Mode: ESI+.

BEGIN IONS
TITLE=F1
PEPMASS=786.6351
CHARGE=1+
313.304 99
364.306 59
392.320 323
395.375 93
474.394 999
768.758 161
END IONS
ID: Ion formula C45H89NO7P+; adduct and structure open. This scan alone may not settle the call. Eluted at 65.6 min.

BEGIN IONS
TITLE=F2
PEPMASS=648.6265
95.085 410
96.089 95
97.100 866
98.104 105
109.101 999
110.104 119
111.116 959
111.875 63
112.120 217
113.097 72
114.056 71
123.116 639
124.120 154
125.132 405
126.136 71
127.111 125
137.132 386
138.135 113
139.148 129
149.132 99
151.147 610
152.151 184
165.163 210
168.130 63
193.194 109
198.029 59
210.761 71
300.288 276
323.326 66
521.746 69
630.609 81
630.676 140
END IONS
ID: Ranked ion formulas (unconfirmed): C42H82NO3+ 0.83. The first would be C42H81NO3 as [M+H]+. Assuming C42H82NO3+: peaks explained: 300.288 C18H38NO2+, 193.194 C14H25+, 165.163 C12H21+, 151.147 C11H19+, 149.132 C11H17+, 139.148 C10H19+, 137.132 C10H17+, 127.111 C8H15O+, 125.132 C9H17+, 123.116 C9H15+, 111.116 C8H15+, 109.101 C8H13+, 97.100 C7H13+, 95.085 C7H11+. Eluted at 65.2 min.

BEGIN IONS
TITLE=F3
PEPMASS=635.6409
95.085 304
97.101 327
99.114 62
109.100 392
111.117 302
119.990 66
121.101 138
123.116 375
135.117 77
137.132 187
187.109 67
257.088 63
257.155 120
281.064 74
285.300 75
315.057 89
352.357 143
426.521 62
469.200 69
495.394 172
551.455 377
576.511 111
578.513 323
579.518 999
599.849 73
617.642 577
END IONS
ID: Tentative composition C41H83N2O2+. Another ion of the same compound would help confirm this. Eluted at 65.5 min.

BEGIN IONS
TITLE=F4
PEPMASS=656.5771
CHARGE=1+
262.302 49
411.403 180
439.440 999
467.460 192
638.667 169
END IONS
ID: Tentative composition C39H78NO6+. This scan alone may not settle the call. Eluted at 65.3 min.

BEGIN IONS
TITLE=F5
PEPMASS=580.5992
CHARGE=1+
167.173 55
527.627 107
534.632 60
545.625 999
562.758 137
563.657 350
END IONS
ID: Tentative composition C38H78NO2+. This scan alone may not settle the call. Some main peaks are unassigned, so the spectrum may be mixed. Eluted at 65.4 min.

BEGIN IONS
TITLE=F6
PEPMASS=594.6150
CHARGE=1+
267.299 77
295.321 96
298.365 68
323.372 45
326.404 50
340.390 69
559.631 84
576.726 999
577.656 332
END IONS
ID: Ion formula C39H80NO2+; adduct and structure open. This scan alone may not settle the call. Eluted at 65.6 min.

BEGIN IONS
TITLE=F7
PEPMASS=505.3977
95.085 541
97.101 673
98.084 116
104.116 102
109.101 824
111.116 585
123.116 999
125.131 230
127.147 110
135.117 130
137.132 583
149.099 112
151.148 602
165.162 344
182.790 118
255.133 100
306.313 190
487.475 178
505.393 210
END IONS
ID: Ranked ion formulas (unconfirmed): C30H53N2O4+ 0.86. The first would be C30H52N2O4 as [M+H]+. Assuming C30H53N2O4+: assigned ions: 306.313 C21H40N+, 255.133 C12H19N2O4+, 165.162 C12H21+, 151.148 C11H19+, 137.132 C10H17+, 135.117 C10H15+, 127.147 C9H19+, 125.131 C9H17+, 123.116 C9H15+, 111.116 C8H15+, 109.101 C8H13+, 97.101 C7H13+, 95.085 C7H11+. Eluted at 65.5 min.

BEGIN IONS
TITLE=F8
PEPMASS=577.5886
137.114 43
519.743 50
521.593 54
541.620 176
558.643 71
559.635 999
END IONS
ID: Tentative composition C39H77O2+. This scan alone may not settle the call. Eluted at 65.0 min.

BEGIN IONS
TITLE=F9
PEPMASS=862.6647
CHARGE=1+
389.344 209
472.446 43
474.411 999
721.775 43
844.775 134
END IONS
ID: Ion formula C51H93NO7P+; adduct and structure open. This scan alone may not settle the call. Eluted at 65.5 min.

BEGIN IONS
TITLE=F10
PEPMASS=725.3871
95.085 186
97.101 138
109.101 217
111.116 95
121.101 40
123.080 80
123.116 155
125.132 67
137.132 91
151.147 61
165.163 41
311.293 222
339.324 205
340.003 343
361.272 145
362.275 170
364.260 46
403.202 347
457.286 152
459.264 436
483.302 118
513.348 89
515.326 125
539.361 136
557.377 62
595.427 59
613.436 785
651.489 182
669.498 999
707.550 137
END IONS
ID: Small ions: 151.147 C11H19+, 137.132 C10H17+, 125.132 C9H17+, 123.116 C9H15+, 123.080 C8H11O+, 111.116 C8H15+, 109.101 C8H13+, 97.101 C7H13+, 95.085 C7H11+. Eluted at 65.3 min.

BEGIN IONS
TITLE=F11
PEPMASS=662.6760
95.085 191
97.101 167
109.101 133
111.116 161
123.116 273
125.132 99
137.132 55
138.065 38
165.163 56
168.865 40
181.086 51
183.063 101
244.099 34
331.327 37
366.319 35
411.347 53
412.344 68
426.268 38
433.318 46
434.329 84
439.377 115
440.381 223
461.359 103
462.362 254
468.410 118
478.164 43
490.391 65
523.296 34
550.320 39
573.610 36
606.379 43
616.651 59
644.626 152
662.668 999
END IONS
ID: Small ions: 165.163 C12H21+, 138.065 C6H8N3O+, 137.132 C10H17+, 125.132 C9H17+, 123.116 C9H15+, 111.116 C8H15+, 109.101 C8H13+, 97.101 C7H13+, 95.085 C7H11+. Eluted at 65.4 min.

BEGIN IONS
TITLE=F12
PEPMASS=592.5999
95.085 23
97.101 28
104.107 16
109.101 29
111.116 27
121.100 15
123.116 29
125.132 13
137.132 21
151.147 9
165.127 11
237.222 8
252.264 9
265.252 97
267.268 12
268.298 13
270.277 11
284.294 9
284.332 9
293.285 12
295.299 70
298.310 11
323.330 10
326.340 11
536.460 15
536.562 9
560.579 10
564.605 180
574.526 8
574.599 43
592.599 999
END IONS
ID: Likely formula C39H77NO2 ([M+H]+, ion C39H78NO2+). Estimated probability 0.71. Eluted at 64.8 min.
Assigned peaks: 592.599 C39H78NO2+ (precursor); 564.605 C38H78NO+ (CO lost); 326.340 C21H44NO+; 323.330 C22H43O+; 298.310 C19H40NO+; 295.299 C20H39O+; 284.294 C18H38NO+; 270.277 C17H36NO+; 268.298 C18H38N+; 267.268 C18H35O+; 265.252 C18H33O+; 165.127 C11H17O+; 137.132 C10H17+; 125.132 C9H17+; 123.116 C9H15+; 121.100 C9H13+; 111.116 C8H15+; 109.101 C8H13+; 104.107 C5H14NO+; 97.101 C7H13+; 95.085 C7H11+

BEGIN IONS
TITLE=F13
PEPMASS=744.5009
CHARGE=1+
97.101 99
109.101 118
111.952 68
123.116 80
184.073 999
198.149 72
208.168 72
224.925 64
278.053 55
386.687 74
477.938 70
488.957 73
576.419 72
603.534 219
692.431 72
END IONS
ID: Ranked ion formulas (unconfirmed): C43H70NO9+ 0.51. The first would be C43H69NO9 as [M+H]+. Assuming C43H70NO9+: assigned ions: 208.168 C13H22NO+, 198.149 C11H20NO2+, 123.116 C9H15+, 109.101 C8H13+, 97.101 C7H13+. Eluted at 65.2 min.

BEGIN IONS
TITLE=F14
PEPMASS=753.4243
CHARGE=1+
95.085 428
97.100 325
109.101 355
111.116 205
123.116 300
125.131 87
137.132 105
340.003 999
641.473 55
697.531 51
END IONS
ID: Small ions: 137.132 C10H17+, 125.131 C9H17+, 123.116 C9H15+, 111.116 C8H15+, 109.101 C8H13+, 97.100 C7H13+, 95.085 C7H11+. Eluted at 65.0 min.

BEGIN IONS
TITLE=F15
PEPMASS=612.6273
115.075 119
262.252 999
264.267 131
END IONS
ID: Ranked ion formulas (unconfirmed): C39H82NO3+ 0.65. The first would be C39H81NO3 as [M+H]+. Assuming C39H82NO3+: assigned ions: 264.267 C18H34N+, 262.252 C18H32N+, 115.075 C6H11O2+. Eluted at 65.3 min.

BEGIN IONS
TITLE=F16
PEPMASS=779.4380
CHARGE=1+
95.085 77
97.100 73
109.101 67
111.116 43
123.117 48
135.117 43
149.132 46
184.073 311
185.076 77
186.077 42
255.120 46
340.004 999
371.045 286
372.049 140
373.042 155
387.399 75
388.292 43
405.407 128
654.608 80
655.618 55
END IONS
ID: Small ions: 109.101 C8H13+, 97.100 C7H13+, 95.085 C7H11+. Eluted at 65.5 min.

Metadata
Sample origin: Homo sapiens
Acquired on: LTQ Orbitrap Velos
Preparation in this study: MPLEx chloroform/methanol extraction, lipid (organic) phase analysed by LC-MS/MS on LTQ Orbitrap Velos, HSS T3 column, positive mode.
Sample: treatment: mock infection; extract: MPLEx chloroform phase (lipids); time: 48 h; material: primary human microvascular endothelial cells; method: lipidomics, positive mode, HSS T3 column, LTQ Orbitrap Velos
Project: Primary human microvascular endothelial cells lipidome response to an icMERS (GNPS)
